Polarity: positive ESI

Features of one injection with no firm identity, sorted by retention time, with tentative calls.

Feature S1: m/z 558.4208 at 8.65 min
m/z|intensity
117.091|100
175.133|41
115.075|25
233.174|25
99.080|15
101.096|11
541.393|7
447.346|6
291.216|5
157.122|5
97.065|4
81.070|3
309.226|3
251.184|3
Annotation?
Tentatively PPG (9), CC(O)COC(C)COC(C)COC(C)COC(C)COC(C)COC(C)COC(C)COC(C)CO (C27H56O10, [M+NH4]+).
Peak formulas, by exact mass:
m/z 99.080 C6H11O+
m/z 101.096 C6H13O+
m/z 115.075 C6H11O2+
m/z 117.091 C6H13O2+
m/z 157.122 C9H17O2+
m/z 175.133 C9H19O3+
m/z 233.174 C12H25O4+
m/z 291.216 C15H31O5+
m/z 541.393 C27H57O10+ (loss of NH3)
Ranked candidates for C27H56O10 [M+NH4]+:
PPG (9), CC(O)COC(C)COC(C)COC(C)COC(C)COC(C)COC(C)COC(C)COC(C)CO (66%)
none of these (34%)

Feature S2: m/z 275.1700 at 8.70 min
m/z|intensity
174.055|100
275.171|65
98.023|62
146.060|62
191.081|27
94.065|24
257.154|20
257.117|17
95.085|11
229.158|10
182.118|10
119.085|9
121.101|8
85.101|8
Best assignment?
By mass alone: 98.023 C4H4NO2+, 94.065 C6H8N+.

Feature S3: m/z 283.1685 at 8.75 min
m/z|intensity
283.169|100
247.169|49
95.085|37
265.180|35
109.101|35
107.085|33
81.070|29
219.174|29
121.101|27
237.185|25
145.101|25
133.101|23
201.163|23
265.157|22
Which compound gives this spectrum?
Ion formula probably C19H23O2+.
Peak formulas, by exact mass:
m/z 81.070 C6H9+
m/z 95.085 C7H11+
m/z 107.085 C8H11+
m/z 109.101 C8H13+
m/z 201.163 C15H21+ (loss of C4H2O2)
m/z 283.169 C19H23O2+ (precursor)

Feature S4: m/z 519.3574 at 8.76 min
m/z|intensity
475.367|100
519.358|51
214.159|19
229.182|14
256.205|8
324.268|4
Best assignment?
Ion C33H47N2O3+, likely [M+H]+ of C33H46N2O3; structure open.
Peak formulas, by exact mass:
m/z 214.159 C15H20N+
m/z 229.182 C16H23N+•
m/z 256.205 C18H26N+
m/z 324.268 C23H34N+
m/z 475.367 C32H47N2O+ (loss of CO2)
m/z 519.358 C33H47N2O3+ (precursor)

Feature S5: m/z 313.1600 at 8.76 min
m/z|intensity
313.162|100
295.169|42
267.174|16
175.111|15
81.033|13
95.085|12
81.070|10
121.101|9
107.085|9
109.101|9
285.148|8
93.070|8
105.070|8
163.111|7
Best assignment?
By mass alone: 163.111 C11H15O+, 109.101 C8H13+, 107.085 C8H11+, 105.070 C8H9+, 95.085 C7H11+, 93.070 C7H9+, 81.070 C6H9+, 81.033 C5H5O+.

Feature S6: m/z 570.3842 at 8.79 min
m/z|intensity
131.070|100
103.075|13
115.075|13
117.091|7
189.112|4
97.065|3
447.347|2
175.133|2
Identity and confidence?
Formula candidates: C27H56NO11+ (score 0.60, explains 96%). Top candidate: [M+NH4]+ of C27H52O11. Under C27H56NO11+: fragment formulas: 189.112 C9H17O4+, 131.070 C6H11O3+, 117.091 C6H13O2+, 115.075 C6H11O2+, 103.075 C5H11O2+.

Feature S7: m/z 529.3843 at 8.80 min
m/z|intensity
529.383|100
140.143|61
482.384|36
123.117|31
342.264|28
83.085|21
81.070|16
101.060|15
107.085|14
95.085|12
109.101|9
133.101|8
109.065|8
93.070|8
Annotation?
Ion C28H53N2O7+, likely [M+H]+ of C28H52N2O7; structure open.
Peak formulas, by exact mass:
m/z 81.070 C6H9+
m/z 83.085 C6H11+
m/z 93.070 C7H9+
m/z 95.085 C7H11+
m/z 101.060 C5H9O2+
m/z 107.085 C8H11+
m/z 109.065 C7H9O+
m/z 109.101 C8H13+
m/z 123.117 C9H15+
m/z 140.143 C9H18N+
m/z 342.264 C19H36NO4+
m/z 529.383 C28H53N2O7+ (precursor)

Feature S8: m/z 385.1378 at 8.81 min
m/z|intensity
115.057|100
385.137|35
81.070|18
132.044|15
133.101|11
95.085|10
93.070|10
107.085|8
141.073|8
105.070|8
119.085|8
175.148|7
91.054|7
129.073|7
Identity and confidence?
By mass alone: 119.085 C9H11+, 107.085 C8H11+, 105.070 C8H9+, 95.085 C7H11+, 93.070 C7H9+, 91.054 C7H7+, 81.070 C6H9+. Formula candidates: C21H22FN2O2S+ (score 0.20, explains 96%).

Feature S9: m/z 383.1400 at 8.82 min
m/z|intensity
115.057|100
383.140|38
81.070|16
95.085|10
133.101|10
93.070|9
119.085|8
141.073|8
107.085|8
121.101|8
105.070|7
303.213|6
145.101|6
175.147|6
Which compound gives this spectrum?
By mass alone: 119.085 C9H11+, 107.085 C8H11+, 105.070 C8H9+, 95.085 C7H11+, 93.070 C7H9+, 81.070 C6H9+.

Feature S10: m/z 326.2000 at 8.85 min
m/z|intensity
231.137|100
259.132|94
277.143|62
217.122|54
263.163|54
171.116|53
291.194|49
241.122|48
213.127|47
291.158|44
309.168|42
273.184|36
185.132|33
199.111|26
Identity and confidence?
Likely calcium adduct ion: CaC16H32NO3+.

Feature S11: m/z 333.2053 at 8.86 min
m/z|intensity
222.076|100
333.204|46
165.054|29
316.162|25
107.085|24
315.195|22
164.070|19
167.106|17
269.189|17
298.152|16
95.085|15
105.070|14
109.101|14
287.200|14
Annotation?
Composition C20H29O4+; not identified further.
Peak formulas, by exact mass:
m/z 95.085 C7H11+
m/z 105.070 C8H9+
m/z 107.085 C8H11+
m/z 109.101 C8H13+
m/z 165.054 C9H9O3+
m/z 167.106 C10H15O2+
m/z 269.189 C19H25O+ (loss of CH2O2 + H2O)
m/z 287.200 C19H27O2+ (loss of CH2O2)
m/z 315.195 C20H27O3+ (loss of H2O)
m/z 333.204 C20H29O4+ (precursor)

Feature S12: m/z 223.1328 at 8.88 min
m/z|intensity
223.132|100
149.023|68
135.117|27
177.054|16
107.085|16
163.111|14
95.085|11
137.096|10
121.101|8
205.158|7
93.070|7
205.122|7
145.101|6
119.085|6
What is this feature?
Composition C13H19O3+; not identified further. May be an in-source fragment.
Peak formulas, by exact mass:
m/z 93.070 C7H9+
m/z 95.085 C7H11+
m/z 107.085 C8H11+
m/z 119.085 C9H11+
m/z 135.117 C10H15+ (loss of C3H4O3)
m/z 137.096 C9H13O+ (loss of C4H6O2)
m/z 163.111 C11H15O+ (loss of C2H4O2)
m/z 205.122 C13H17O2+ (loss of H2O)
m/z 223.132 C13H19O3+ (precursor)

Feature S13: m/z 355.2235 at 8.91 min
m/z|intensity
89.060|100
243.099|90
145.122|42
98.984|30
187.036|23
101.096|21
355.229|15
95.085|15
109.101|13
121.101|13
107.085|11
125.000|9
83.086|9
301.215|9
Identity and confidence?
Ion C16H36O6P+, likely [M+H]+ of C16H35O6P; structure open.
Peak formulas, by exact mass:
m/z 83.086 C6H11+
m/z 89.060 C4H9O2+
m/z 95.085 C7H11+
m/z 98.984 H4O4P+
m/z 101.096 C6H13O+
m/z 107.085 C8H11+
m/z 109.101 C8H13+
m/z 125.000 C2H6O4P+
m/z 145.122 C8H17O2+
m/z 187.036 C4H12O6P+
m/z 243.099 C8H20O6P+
Ranked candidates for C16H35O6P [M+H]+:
2-(2-butoxyethoxy)ethyl octyl hydrogen phosphate, CCCCCCCCOP(=O)(O)OCCOCCOCCCC (10%)
none of these (90%)

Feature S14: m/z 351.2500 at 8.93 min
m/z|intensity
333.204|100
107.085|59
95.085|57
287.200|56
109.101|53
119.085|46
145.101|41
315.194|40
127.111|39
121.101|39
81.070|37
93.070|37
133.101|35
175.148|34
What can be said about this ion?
By mass alone: 127.111 C8H15O+, 119.085 C9H11+, 109.101 C8H13+, 107.085 C8H11+, 95.085 C7H11+, 93.070 C7H9+, 81.070 C6H9+.

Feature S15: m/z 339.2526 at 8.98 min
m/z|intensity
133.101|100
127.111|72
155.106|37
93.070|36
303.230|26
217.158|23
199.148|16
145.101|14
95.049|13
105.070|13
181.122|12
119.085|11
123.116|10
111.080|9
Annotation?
Ion C20H35O4+, likely [M+H]+ of C20H34O4; structure open.
Peak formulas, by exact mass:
m/z 93.070 C7H9+
m/z 95.049 C6H7O+
m/z 105.070 C8H9+
m/z 111.080 C7H11O+
m/z 119.085 C9H11+
m/z 123.116 C9H15+
m/z 127.111 C8H15O+
m/z 155.106 C9H15O2+
m/z 181.122 C11H17O2+
m/z 303.230 C20H31O2+ (loss of 2 H2O)
